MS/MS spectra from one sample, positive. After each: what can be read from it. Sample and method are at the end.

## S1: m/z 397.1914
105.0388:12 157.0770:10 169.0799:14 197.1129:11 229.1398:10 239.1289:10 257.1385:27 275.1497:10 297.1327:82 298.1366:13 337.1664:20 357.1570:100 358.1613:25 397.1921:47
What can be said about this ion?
Unknown. RT = 200 s

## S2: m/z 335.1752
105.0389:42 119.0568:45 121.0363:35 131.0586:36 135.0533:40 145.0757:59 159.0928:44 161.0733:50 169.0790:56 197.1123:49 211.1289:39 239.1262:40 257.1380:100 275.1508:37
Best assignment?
Small ions: 145.0757 C9H9N2+. RT = 201 s

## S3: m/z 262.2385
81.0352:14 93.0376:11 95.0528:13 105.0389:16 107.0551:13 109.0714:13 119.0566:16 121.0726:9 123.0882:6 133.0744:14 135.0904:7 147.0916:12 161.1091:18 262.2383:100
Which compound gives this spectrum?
No confident match or formula. RT = 204 s

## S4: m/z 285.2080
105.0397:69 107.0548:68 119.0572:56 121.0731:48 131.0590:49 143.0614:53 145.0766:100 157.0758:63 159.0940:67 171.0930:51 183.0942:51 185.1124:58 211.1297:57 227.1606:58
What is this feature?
Small ions: 157.0758 C10H9N2+, 145.0766 C9H9N2+. RT = 205 s

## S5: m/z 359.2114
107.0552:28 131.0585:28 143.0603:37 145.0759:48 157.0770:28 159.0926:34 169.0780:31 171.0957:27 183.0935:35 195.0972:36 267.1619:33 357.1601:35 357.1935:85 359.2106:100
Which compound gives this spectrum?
Small ions: 145.0759 C9H9N2+, 143.0603 C9H7N2+. RT = 206 s

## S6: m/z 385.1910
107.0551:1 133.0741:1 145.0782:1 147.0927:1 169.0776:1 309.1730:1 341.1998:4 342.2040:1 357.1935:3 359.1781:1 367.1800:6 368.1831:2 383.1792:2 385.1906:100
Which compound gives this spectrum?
Mass differences fit H2O to 367.1800, CO2 to 341.1998. RT = 209 s

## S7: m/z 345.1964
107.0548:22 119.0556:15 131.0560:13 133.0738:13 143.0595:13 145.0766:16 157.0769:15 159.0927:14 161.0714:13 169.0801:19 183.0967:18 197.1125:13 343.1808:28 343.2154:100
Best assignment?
Small ions: 145.0766 C9H9N2+. RT = 209 s

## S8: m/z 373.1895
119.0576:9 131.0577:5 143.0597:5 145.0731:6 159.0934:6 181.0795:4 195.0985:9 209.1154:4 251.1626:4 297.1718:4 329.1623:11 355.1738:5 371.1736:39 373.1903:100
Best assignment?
Unassigned. RT = 211 s

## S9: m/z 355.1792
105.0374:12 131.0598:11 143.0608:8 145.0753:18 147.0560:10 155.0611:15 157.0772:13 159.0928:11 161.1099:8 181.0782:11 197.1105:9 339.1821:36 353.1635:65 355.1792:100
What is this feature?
Small ions: 143.0608 C9H7N2+, 131.0598 C8H7N2+. RT = 214 s

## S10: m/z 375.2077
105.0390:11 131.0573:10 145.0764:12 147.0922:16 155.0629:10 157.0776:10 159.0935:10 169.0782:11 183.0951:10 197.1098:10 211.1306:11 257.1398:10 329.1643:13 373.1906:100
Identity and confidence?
Ion formula probably C24H27N2O2+. RT = 217 s

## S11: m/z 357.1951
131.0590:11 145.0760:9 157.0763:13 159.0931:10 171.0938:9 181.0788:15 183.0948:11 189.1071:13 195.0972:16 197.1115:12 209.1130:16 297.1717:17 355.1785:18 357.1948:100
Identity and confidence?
Small ions: 157.0763 C10H9N2+, 145.0760 C9H9N2+. RT = 220 s

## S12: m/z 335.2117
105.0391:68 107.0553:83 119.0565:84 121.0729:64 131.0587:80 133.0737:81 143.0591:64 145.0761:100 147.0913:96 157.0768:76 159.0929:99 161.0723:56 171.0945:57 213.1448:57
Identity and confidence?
Small ions: 145.0761 C9H9N2+. RT = 220 s

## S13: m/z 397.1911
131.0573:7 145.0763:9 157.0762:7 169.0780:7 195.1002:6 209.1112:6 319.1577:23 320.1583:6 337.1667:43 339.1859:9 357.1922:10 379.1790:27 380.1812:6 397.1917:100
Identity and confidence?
Mass differences fit H2O to 379.1790. Small ions: 157.0762 C10H9N2+, 145.0763 C9H9N2+. RT = 220 s

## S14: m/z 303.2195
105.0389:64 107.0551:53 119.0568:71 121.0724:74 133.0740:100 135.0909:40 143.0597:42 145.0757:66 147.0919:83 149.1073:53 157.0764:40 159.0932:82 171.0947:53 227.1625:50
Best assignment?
Small ions: 157.0764 C10H9N2+, 149.1073 C9H13N2+, 145.0757 C9H9N2+. RT = 221 s

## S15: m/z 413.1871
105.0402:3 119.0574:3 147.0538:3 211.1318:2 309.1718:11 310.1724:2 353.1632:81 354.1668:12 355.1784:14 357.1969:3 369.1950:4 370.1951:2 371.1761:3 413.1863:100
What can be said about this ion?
Ion formula probably C26H25N2O3+. This scan alone may not settle the call. RT = 222 s

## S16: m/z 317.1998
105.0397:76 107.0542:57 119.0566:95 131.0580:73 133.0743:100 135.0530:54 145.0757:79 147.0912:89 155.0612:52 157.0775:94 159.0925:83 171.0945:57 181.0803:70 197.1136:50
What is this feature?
Small ions: 145.0757 C9H9N2+. RT = 224 s

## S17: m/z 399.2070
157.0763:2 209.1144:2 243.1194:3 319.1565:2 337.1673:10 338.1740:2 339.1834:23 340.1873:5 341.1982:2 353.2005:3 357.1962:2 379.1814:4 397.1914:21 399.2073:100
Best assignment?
Mass differences fit CH2O2 to 353.2005. Small ions: 157.0763 C10H9N2+. RT = 225 s

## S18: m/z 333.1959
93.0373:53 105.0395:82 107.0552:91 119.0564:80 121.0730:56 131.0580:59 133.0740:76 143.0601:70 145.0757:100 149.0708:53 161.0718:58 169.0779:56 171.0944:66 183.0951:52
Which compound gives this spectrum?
Small ions: 145.0757 C9H9N2+, 143.0601 C9H7N2+. RT = 226 s

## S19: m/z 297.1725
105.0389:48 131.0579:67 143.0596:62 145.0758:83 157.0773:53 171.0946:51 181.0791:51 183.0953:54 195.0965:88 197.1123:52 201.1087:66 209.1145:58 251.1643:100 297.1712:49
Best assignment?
Small ions: 145.0758 C9H9N2+. RT = 230 s

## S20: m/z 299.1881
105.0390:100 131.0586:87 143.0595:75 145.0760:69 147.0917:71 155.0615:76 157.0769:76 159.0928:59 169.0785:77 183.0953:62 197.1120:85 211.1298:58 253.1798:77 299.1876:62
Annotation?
Small ions: 145.0760 C9H9N2+. RT = 237 s

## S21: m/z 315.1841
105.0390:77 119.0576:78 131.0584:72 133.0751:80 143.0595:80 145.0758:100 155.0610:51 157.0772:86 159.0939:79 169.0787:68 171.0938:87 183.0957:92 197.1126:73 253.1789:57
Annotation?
Small ions: 155.0610 C10H7N2+, 145.0758 C9H9N2+. RT = 237 s

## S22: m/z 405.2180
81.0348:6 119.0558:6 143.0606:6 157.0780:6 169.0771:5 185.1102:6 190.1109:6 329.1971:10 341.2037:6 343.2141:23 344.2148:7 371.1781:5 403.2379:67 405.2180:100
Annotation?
Small ions: 143.0606 C9H7N2+. RT = 240 s

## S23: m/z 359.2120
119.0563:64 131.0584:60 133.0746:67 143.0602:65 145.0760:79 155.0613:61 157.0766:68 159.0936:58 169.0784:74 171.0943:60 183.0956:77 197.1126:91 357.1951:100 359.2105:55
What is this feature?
Small ions: 157.0766 C10H9N2+, 145.0760 C9H9N2+, 143.0602 C9H7N2+. RT = 242 s

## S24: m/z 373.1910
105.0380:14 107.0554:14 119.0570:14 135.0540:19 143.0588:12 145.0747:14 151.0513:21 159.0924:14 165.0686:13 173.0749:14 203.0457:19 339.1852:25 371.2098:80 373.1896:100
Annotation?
No annotation. RT = 243 s

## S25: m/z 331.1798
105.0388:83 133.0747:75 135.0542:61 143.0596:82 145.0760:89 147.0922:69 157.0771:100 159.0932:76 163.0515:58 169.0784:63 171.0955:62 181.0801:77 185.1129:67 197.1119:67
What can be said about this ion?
Small ions: 145.0760 C9H9N2+. RT = 243 s

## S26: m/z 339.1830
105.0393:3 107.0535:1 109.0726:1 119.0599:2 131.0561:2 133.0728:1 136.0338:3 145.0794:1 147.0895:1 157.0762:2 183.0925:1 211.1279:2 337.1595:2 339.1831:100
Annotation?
Ion formula probably C19H23N4O2+. This scan alone may not settle the call. RT = 251 s

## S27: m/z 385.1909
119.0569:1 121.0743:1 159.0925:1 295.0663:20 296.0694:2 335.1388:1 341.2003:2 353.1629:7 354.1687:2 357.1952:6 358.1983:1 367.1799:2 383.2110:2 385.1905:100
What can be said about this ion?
Mass differences fit H2O to 367.1799, CO to 357.1952, CH4O to 353.1629, CO2 to 341.2003. RT = 255 s

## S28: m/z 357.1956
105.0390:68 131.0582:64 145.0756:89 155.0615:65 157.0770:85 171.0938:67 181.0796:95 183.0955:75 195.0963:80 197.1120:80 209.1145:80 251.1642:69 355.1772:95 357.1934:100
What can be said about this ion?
Small ions: 145.0756 C9H9N2+. RT = 255 s

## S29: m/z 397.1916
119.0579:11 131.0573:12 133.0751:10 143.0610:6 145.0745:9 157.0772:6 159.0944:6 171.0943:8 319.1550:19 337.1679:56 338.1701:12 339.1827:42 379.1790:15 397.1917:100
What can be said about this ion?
Small ions: 143.0610 C9H7N2+. RT = 256 s

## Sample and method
Organism or sample type: Sarcophyton glaucum
Instrument: maXis
Study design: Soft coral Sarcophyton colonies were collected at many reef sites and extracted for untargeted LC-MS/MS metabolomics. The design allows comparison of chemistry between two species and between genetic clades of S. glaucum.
Extract: dichloromethane-methanol (1:1)
Latitude and longitude as deposited: 7.18 N, 134.36 E
Method: C18 reverse phase, ESI positive, maXis
Material: soft coral tissue, dried
Genotype: clade F
Project: Sarcophyton coral samples from Palau
